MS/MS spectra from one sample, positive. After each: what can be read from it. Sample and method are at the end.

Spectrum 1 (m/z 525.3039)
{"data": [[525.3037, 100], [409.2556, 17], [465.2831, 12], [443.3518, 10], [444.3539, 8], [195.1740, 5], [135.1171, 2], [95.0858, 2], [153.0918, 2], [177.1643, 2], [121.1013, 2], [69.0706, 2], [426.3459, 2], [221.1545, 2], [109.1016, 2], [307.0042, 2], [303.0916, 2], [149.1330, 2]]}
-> Fragments with one fitting formula: 153.0918 C9H13O2+, 149.1330 C11H17+, 109.1016 C8H13+, 95.0858 C7H11+, 69.0706 C5H9+. Observed at 325 s.

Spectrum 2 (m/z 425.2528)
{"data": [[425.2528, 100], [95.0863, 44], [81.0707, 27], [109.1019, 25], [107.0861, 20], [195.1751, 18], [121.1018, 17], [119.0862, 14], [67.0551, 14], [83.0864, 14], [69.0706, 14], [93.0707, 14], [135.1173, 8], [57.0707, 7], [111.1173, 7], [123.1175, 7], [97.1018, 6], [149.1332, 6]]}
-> Fragments with one fitting formula: 149.1332 C11H17+, 123.1175 C9H15+, 119.0862 C9H11+, 111.1173 C8H15+, 109.1019 C8H13+, 107.0861 C8H11+, 97.1018 C7H13+, 95.0863 C7H11+, 93.0707 C7H9+, 83.0864 C6H11+, 81.0707 C6H9+, 69.0706 C5H9+, 67.0551 C5H7+. Observed at 327 s.

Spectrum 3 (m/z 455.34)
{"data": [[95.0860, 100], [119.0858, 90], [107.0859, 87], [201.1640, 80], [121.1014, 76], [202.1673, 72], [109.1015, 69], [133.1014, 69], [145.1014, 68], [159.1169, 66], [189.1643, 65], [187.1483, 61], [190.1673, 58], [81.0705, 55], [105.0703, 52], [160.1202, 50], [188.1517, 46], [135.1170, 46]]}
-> Fragments with one fitting formula: 159.1169 C12H15+, 145.1014 C11H13+, 119.0858 C9H11+, 109.1015 C8H13+, 107.0859 C8H11+, 105.0703 C8H9+, 95.0860 C7H11+, 81.0705 C6H9+. Observed at 324 s.

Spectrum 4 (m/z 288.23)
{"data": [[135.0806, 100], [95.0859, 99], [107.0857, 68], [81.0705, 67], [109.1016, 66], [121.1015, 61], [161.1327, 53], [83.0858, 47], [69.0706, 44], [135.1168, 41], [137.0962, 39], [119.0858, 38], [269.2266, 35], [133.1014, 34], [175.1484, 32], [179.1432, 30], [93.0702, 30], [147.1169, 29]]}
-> Fragments with one fitting formula: 137.0962 C9H13O+, 109.1016 C8H13+, 107.0857 C8H11+, 95.0859 C7H11+, 93.0702 C7H9+, 83.0858 C6H11+, 81.0705 C6H9+, 69.0706 C5H9+. Observed at 314 s.

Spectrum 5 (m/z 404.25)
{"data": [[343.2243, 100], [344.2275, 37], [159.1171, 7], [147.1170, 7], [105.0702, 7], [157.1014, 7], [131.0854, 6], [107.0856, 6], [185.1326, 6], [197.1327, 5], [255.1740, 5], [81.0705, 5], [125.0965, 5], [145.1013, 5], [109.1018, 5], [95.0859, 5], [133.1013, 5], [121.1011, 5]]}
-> Fragments with one fitting formula: 159.1171 C12H15+, 157.1014 C12H13+, 147.1170 C11H15+, 131.0854 C10H11+, 107.0856 C8H11+, 105.0702 C8H9+, 81.0705 C6H9+. Observed at 320 s.

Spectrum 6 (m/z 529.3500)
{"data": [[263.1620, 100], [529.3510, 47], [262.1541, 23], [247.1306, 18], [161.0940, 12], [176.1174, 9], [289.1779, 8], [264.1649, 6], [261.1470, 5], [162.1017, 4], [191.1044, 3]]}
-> Unassigned. Observed at 326 s.

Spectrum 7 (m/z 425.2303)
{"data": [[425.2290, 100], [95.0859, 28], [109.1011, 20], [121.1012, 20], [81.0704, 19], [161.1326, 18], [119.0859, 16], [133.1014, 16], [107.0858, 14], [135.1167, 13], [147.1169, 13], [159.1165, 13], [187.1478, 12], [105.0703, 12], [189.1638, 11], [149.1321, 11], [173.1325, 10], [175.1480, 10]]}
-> Fragments with one fitting formula: 173.1325 C13H17+, 161.1326 C12H17+, 159.1165 C12H15+, 149.1321 C11H17+, 147.1169 C11H15+, 119.0859 C9H11+, 109.1011 C8H13+, 107.0858 C8H11+, 105.0703 C8H9+, 95.0859 C7H11+, 81.0704 C6H9+. Observed at 319 s.

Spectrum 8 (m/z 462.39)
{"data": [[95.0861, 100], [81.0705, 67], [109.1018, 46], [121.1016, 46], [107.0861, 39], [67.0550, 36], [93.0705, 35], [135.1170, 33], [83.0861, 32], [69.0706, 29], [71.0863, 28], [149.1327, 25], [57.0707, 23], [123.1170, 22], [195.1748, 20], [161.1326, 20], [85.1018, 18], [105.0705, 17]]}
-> Fragments with one fitting formula: 161.1326 C12H17+, 149.1327 C11H17+, 123.1170 C9H15+, 109.1018 C8H13+, 107.0861 C8H11+, 105.0705 C8H9+, 95.0861 C7H11+, 93.0705 C7H9+, 85.1018 C6H13+, 83.0861 C6H11+, 81.0705 C6H9+, 71.0863 C5H11+, 69.0706 C5H9+, 67.0550 C5H7+, 57.0707 C4H9+. Observed at 326 s.

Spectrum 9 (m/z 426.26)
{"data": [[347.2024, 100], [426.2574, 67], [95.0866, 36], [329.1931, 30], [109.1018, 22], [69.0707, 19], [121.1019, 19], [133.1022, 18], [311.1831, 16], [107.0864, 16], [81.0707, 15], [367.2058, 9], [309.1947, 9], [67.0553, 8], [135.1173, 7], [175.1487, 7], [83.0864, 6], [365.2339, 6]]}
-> Fragments with one fitting formula: 109.1018 C8H13+, 107.0864 C8H11+, 83.0864 C6H11+, 81.0707 C6H9+. Observed at 328 s.

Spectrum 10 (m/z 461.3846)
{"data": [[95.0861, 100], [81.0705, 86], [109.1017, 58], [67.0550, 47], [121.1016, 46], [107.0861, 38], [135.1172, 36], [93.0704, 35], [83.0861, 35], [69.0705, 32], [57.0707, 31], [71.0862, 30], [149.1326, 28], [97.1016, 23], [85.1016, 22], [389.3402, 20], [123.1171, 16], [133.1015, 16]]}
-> Fragments with one fitting formula: 149.1326 C11H17+, 123.1171 C9H15+, 109.1017 C8H13+, 107.0861 C8H11+, 97.1016 C7H13+, 95.0861 C7H11+, 93.0704 C7H9+, 85.1016 C6H13+, 83.0861 C6H11+, 81.0705 C6H9+, 71.0862 C5H11+, 69.0705 C5H9+, 67.0550 C5H7+, 57.0707 C4H9+. Observed at 324 s.

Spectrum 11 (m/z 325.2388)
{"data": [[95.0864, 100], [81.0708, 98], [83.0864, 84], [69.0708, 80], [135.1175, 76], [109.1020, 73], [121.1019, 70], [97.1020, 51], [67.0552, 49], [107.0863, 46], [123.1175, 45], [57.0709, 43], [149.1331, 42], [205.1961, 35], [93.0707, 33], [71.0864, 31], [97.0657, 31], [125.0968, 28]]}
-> Fragments with one fitting formula: 149.1331 C11H17+, 125.0968 C8H13O+, 123.1175 C9H15+, 109.1020 C8H13+, 107.0863 C8H11+, 97.1020 C7H13+, 97.0657 C6H9O+, 95.0864 C7H11+, 93.0707 C7H9+, 83.0864 C6H11+. Observed at 328 s.

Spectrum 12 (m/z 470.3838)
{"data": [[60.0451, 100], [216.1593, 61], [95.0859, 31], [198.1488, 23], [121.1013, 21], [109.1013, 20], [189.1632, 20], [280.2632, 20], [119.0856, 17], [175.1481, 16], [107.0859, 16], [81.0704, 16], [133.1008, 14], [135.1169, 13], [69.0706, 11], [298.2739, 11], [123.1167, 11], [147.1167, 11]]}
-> Fragments with one fitting formula: 147.1167 C11H15+, 123.1167 C9H15+, 119.0856 C9H11+, 109.1013 C8H13+, 107.0859 C8H11+, 95.0859 C7H11+, 81.0704 C6H9+, 69.0706 C5H9+, 60.0451 C2H6NO+. Observed at 331 s.

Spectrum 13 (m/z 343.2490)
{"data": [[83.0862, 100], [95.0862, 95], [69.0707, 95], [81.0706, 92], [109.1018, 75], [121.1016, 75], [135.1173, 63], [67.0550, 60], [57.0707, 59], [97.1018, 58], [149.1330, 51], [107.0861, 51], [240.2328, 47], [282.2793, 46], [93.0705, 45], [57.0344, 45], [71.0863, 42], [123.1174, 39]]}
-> Fragments with one fitting formula: 149.1330 C11H17+, 123.1174 C9H15+, 109.1018 C8H13+, 107.0861 C8H11+, 97.1018 C7H13+, 95.0862 C7H11+, 93.0705 C7H9+, 83.0862 C6H11+, 81.0706 C6H9+, 71.0863 C5H11+, 69.0707 C5H9+, 67.0550 C5H7+. Observed at 328 s.

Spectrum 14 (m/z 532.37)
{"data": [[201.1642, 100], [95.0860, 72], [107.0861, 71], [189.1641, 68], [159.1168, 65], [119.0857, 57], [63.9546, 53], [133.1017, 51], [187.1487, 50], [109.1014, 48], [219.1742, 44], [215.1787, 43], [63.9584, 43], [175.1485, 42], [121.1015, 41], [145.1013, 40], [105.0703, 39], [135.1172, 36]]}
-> Fragments with one fitting formula: 159.1168 C12H15+, 145.1013 C11H13+, 119.0857 C9H11+, 109.1014 C8H13+, 107.0861 C8H11+, 105.0703 C8H9+, 95.0860 C7H11+. Observed at 324 s.

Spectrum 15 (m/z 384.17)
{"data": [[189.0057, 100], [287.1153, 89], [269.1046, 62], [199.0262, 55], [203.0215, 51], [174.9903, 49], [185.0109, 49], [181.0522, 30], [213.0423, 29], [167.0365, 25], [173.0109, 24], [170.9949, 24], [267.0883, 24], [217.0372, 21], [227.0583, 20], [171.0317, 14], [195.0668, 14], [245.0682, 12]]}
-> Unassigned. Observed at 314 s.

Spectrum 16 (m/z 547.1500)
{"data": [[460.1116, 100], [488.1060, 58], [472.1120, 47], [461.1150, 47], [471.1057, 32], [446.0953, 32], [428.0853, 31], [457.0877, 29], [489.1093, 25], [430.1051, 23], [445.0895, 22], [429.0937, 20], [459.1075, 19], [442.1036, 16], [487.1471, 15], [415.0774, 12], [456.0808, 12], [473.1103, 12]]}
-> Tentative composition C30H25O10+. What was isolated is the M+2 isotope of that ion. Observed at 328 s.

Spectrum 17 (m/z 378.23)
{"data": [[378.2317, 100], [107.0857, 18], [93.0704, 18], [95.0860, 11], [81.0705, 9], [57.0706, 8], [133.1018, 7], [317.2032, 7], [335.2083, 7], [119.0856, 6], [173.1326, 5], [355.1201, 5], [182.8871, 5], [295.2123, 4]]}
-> Fragments with one fitting formula: 173.1326 C13H17+, 119.0856 C9H11+, 107.0857 C8H11+, 95.0860 C7H11+, 93.0704 C7H9+, 81.0705 C6H9+, 57.0706 C4H9+. Observed at 318 s.

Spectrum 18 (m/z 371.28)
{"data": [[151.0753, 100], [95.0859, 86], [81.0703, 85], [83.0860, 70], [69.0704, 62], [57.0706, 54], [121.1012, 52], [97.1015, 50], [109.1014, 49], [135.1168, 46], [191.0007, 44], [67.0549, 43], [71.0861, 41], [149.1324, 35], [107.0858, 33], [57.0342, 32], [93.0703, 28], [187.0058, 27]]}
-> Fragments with one fitting formula: 149.1324 C11H17+, 109.1014 C8H13+, 107.0858 C8H11+, 97.1015 C7H13+, 95.0859 C7H11+, 93.0703 C7H9+, 83.0860 C6H11+, 81.0703 C6H9+, 71.0861 C5H11+, 69.0704 C5H9+, 67.0549 C5H7+, 57.0706 C4H9+, 57.0342 C3H5O+. Observed at 333 s.

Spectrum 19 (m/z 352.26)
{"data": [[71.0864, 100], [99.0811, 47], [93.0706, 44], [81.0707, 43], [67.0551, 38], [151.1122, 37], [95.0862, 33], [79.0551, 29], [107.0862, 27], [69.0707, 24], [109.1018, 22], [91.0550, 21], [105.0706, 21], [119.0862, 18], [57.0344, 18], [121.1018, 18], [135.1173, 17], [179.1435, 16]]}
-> Fragments with one fitting formula: 151.1122 C10H15O+, 119.0862 C9H11+, 109.1018 C8H13+, 107.0862 C8H11+, 105.0706 C8H9+, 99.0811 C6H11O+, 95.0862 C7H11+, 93.0706 C7H9+, 91.0550 C7H7+, 81.0707 C6H9+, 79.0551 C6H7+, 71.0864 C5H11+. Often a marker: 91.0550 (benzyl or tropylium); isomers are possible. Observed at 330 s.

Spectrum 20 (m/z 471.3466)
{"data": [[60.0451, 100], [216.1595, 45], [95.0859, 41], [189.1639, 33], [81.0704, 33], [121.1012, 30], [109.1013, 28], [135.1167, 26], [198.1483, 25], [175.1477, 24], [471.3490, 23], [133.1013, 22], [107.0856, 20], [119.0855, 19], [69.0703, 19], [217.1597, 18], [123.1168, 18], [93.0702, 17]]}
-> Fragments with one fitting formula: 123.1168 C9H15+, 119.0855 C9H11+, 109.1013 C8H13+, 107.0856 C8H11+, 95.0859 C7H11+, 93.0702 C7H9+, 81.0704 C6H9+, 69.0703 C5H9+, 60.0451 C2H6NO+. Observed at 332 s.

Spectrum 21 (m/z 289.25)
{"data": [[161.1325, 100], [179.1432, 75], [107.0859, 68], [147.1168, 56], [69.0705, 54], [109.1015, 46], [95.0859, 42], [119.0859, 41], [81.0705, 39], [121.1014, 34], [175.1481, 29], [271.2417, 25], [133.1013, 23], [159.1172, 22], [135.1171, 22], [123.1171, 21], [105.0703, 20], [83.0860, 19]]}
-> Fragments with one fitting formula: 123.1171 C9H15+, 109.1015 C8H13+, 95.0859 C7H11+, 83.0860 C6H11+, 81.0705 C6H9+, 69.0705 C5H9+. Observed at 312 s.

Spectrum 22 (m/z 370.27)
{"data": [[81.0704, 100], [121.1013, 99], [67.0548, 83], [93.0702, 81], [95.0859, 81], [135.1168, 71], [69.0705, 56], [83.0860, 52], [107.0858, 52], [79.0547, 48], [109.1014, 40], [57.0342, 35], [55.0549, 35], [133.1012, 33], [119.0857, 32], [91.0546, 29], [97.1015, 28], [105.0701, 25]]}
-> Fragments with one fitting formula: 119.0857 C9H11+, 109.1014 C8H13+, 107.0858 C8H11+, 105.0701 C8H9+, 97.1015 C7H13+, 95.0859 C7H11+, 93.0702 C7H9+, 91.0546 C7H7+, 83.0860 C6H11+, 81.0704 C6H9+, 79.0547 C6H7+, 69.0705 C5H9+, 67.0548 C5H7+, 57.0342 C3H5O+, 55.0549 C4H7+. Often a marker: 91.0546 (benzyl or tropylium); isomers are possible. Observed at 313 s.

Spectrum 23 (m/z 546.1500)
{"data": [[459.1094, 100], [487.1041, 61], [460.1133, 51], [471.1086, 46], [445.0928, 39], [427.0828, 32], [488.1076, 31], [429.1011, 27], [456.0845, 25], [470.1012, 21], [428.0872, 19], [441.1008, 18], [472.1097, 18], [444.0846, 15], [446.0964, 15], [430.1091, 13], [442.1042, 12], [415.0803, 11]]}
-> Tentative composition C30H25O10+. What was isolated is the M+1 isotope of that ion. Observed at 328 s.

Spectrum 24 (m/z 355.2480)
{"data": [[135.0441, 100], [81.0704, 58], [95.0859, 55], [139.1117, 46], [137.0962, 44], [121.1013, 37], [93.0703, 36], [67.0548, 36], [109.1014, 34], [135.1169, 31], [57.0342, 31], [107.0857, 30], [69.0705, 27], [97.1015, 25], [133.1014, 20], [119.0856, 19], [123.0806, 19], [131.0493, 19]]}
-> Fragments with one fitting formula: 137.0962 C9H13O+, 123.0806 C8H11O+, 119.0856 C9H11+, 109.1014 C8H13+, 107.0857 C8H11+, 97.1015 C7H13+, 95.0859 C7H11+, 93.0703 C7H9+, 81.0704 C6H9+, 69.0705 C5H9+, 67.0548 C5H7+, 57.0342 C3H5O+. Observed at 315 s.

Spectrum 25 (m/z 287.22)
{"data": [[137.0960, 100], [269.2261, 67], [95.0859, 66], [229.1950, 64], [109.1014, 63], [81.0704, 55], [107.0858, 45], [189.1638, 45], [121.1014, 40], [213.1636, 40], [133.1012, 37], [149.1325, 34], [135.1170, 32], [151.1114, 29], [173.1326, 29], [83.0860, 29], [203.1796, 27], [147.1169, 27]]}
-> Fragments with one fitting formula: 109.1014 C8H13+, 83.0860 C6H11+, 81.0704 C6H9+. Observed at 312 s.

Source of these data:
Sample origin: Euphorbiaceae
Acquired on: Q-Exactive Plus
Preparation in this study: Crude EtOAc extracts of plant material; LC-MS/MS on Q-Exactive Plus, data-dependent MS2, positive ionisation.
Method: Q-Exactive Plus, ddMS2, positive mode
Extract: ethyl acetate
Material: plant crude extract
Setting: New Caledonia
Title: New Caledonian Euphorbiaceae part2
Accession: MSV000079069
